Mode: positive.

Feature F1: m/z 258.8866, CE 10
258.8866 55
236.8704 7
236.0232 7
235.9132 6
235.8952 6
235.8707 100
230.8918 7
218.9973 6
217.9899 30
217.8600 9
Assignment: Likely inorganic or metal-containing ion.

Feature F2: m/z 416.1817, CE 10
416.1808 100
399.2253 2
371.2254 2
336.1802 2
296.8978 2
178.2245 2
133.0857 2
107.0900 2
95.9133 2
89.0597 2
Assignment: Ion formula probably C21H26N3O6+. A better scan would help confirm this.

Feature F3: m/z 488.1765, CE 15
427.0179 3
407.1335 3
312.1232 4 C18H18NO4+
299.3468 4
277.1071 100 C15H17O5+
122.1450 4
100.9127 3
83.9557 4
64.0692 4
63.9202 3
Assignment: Ion formula probably C21H30NO12+.

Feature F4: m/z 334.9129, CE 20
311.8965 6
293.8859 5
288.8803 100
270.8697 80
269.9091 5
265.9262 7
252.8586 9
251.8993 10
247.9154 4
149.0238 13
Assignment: Likely inorganic or metal-containing ion.

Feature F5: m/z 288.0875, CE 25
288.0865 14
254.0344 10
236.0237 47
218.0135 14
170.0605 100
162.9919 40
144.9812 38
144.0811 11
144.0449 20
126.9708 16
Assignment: Ion formula probably C15H14NO5+.

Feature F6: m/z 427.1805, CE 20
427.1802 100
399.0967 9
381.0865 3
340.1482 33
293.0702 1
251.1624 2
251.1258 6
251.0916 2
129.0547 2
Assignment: Small ions: 129.0547 C6H9O3+. Formula candidates: C16H28N4NaO8+ (74% of fragment height).

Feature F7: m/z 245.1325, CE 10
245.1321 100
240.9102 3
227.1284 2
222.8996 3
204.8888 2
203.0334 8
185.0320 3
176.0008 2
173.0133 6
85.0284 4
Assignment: Small ions: 85.0284 C4H5O2+.

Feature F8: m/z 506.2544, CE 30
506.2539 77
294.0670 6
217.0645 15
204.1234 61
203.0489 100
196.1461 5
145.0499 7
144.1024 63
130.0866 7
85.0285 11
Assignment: Formula candidates: C30H36NO6+ (60% of fragment height). If right, neutral C30H35NO6, [M+H]+. Assuming C30H36NO6+: assigned ions: 217.0645 C16H9O+, 204.1234 C9H18NO4+, 145.0499 C6H9O4+, 144.1024 C7H14NO2+, 130.0866 C6H12NO2+, 85.0285 C4H5O2+.

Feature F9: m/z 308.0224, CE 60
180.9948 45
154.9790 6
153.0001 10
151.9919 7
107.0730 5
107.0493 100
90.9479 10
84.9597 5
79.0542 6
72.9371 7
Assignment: Small ions: 107.0493 C7H7O+, 79.0542 C6H7+.

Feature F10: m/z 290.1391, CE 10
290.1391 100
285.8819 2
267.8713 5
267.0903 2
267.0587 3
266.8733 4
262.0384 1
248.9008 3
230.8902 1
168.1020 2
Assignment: The ion is C16H20NO4+.

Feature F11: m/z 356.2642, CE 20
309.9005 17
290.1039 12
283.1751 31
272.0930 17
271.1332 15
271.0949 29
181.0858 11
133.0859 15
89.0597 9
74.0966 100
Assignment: Small ions: 133.0859 C6H13O3+, 89.0597 C4H9O2+, 74.0966 C4H12N+.

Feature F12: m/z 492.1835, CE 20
492.1856 13 C22H31NNaO10+ precursor
463.6742 3
395.3271 3
376.0750 3
321.2238 3
316.1521 100 C16H23NNaO4+
309.3138 2
301.8753 4
286.2063 3
160.1729 2
Assignment: Ion C22H31NNaO10+, likely [M+Na]+ of C22H31NO10; structure open. Another ion of the same compound would help confirm this.

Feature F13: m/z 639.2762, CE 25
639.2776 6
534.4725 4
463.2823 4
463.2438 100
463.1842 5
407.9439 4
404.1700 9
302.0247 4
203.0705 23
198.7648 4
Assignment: Losses from the precursor: C6H8O6 to 463.2438. Formula candidates: C30H43N2O13+ (51% of fragment height).

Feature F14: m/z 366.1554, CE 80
136.0756 13 C8H10NO+
125.0232 15 C6H5O3+
119.0490 14 C8H7O+
91.0545 55 C7H7+
85.0286 61 C4H5O2+
84.0807 16 C5H10N+
81.0337 100 C5H5O+
79.0178 19 C5H3O+
56.9650 29
53.0388 28 C4H5+
Assignment: Ion formula probably C18H24NO7+.

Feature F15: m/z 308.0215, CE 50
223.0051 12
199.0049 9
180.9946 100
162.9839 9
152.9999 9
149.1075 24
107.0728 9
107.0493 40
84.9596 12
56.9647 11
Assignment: Small ions: 107.0493 C7H7O+.

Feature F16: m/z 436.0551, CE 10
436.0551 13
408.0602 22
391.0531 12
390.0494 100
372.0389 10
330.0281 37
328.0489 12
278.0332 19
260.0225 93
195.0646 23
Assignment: Losses from the precursor: CO to 408.0602, CH2O2 to 390.0494, C6H8O6 to 260.0225.

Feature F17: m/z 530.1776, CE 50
384.1195 33
340.0932 32
296.0666 50
278.0558 20 C15H8N3O3+
252.0404 100
222.0295 20
208.0139 72
205.9983 18
181.9984 29
163.9879 19
Assignment: Ion formula probably C24H25N7NaO6+. A better scan would help confirm this.

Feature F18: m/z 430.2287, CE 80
391.0051 3
322.0996 4
234.1838 3
224.7498 3
170.0865 4
103.0391 18 C4H7O3+
87.0441 6 C4H7O2+
73.0286 100 C3H5O2+
59.0491 9 C3H7O+
56.9648 8
Assignment: Ion formula probably C17H36NO11+.
Candidates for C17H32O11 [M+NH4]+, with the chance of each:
  COC(=O)COCCOCCOCCOCCOCCOCCOCC(=O)O 24%
  O=COCCOCCOCCOCCOCCOCCOCCOCC(=O)O (in silico) 4%
  none of these 72%

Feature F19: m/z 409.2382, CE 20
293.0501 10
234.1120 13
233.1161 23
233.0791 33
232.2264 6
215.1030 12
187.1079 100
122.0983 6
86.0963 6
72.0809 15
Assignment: Small ions: 86.0963 C5H12N+, 72.0809 C4H10N+.

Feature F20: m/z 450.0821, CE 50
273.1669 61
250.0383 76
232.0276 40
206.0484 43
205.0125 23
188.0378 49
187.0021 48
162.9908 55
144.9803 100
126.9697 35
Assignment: Likely calcium adduct ion: CaC17H23O10Na+.

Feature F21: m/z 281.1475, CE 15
281.1473 100 C12H22N2NaO4+ precursor
264.1208 4 C12H19NNaO4+ loss of NH3
263.1635 1
263.0591 1
245.1537 1
239.9056 1
238.8725 1
237.0795 1
169.0583 3 C5H10N2NaO3+
152.0320 1 C5H7NNaO3+
Assignment: Ion formula probably C12H22N2NaO4+.

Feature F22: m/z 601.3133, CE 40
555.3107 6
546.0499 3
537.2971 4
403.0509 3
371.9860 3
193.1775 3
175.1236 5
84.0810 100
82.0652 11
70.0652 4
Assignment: Formula candidates: C32H45N2O9+ (48% of fragment height). If right, neutral C32H44N2O9, [M+H]+. Assuming C32H45N2O9+: fragments: 537.2971 C31H41N2O6+, 175.1236 C11H15N2+, 84.0810 C5H10N+, 82.0652 C5H8N+.

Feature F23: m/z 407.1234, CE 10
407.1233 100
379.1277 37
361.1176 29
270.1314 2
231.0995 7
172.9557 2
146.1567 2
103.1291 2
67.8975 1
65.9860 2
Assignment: Losses from the precursor: CO to 379.1277, CH2O2 to 361.1176. Formula candidates: C13H29O10P2+ (76% of fragment height).

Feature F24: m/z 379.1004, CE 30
307.1135 11
263.0366 8
222.2407 6
221.0257 16
203.1063 6 C13H15O2+
203.0680 100 C10H12NaO3+
203.0338 9 C11H7O4+
150.1275 6
136.0484 6
114.0659 6
Assignment: Ion C16H20NaO9+, likely [M+Na]+ of C16H20O9; structure open. A better scan would help confirm this.

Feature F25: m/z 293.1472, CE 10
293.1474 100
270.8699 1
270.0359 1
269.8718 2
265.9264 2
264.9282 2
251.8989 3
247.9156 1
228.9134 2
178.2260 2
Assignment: The ion is C13H22N2NaO4+. A better scan would help confirm this.

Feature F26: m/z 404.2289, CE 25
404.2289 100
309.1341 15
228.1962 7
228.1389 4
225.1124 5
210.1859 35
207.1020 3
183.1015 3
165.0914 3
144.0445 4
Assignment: Losses from the precursor: C6H8O6 to 228.1962. Formula candidates: C19H34NO8+ (84% of fragment height). Assuming C19H34NO8+: assigned ions: 309.1341 C16H21O6+, 228.1962 C13H26NO2+, 225.1124 C12H17O4+, 210.1859 C13H24NO+, 207.1020 C12H15O3+, 183.1015 C10H15O3+, 165.0914 C10H13O2+.

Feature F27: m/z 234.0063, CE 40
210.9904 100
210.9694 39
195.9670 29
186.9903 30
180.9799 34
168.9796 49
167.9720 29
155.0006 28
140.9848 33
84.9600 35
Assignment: Unassigned.

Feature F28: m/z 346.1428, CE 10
346.1431 100 C17H21ClN5O+ precursor
328.2051 1
219.1239 2 C11H15N4O+
176.0815 1 C9H10N3O+
169.1221 1
130.0646 1 C9H8N+
Assignment: Ion C17H21ClN5O+, likely [M+H]+ of C17H20ClN5O; structure open. Likely class: Triazines. A better scan would help confirm this.
Candidates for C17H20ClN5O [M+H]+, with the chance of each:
  O=c1n(CCCNCCNc2cccc(Cl)c2)nc2ccccn12 44%
  O=c1n(CCCNCCNc2ccc(Cl)cc2)nc2ccccn12 (in silico) 3%
  none of these 53%

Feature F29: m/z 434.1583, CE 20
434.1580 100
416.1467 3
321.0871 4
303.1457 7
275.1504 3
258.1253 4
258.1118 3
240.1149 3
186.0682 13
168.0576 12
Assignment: Losses from the precursor: C6H8O6 to 258.1253.

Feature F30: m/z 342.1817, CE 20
342.1815 100 C19H24N3O3+ precursor
324.1710 4 C19H22N3O2+ loss of H2O
251.1182 1 C16H15N2O+ loss of C3H9NO2
221.0262 1
Assignment: Ion C19H24N3O3+, likely [M+H]+ of C19H23N3O3; structure open.

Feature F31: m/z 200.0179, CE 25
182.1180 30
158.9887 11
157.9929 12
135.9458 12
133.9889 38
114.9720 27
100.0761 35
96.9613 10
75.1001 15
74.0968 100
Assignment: Unassigned.

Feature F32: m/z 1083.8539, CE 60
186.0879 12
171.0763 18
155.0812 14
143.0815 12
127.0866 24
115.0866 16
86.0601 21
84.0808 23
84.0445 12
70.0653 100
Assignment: Small ions: 171.0763 C7H11N2O3+, 143.0815 C6H11N2O2+, 127.0866 C6H11N2O+, 115.0866 C5H11N2O+, 86.0601 C4H8NO+, 84.0808 C5H10N+, 84.0445 C4H6NO+, 70.0653 C4H8N+. Often a marker: 84.0808 (lysine or pipecolate immonium), 70.0653 (proline immonium); isomers are possible.

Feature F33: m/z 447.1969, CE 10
447.1987 100 C19H31N2O10+ precursor
429.1867 39 C19H29N2O9+ loss of H2O
403.7009 4
401.1116 10
364.7541 4
306.0817 5 C11H16NO9+
298.7584 4
253.1543 7 C13H21N2O3+
250.7363 4
178.2142 7
Assignment: Ion formula probably C19H31N2O10+. Likely class: Carboxylic acids and derivatives. A better scan would help confirm this.

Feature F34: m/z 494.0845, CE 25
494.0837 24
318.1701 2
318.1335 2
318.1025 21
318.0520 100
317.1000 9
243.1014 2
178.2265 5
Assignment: Losses from the precursor: C6H8O6 to 318.0520.

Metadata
Source given for the study: Homo sapiens
Project: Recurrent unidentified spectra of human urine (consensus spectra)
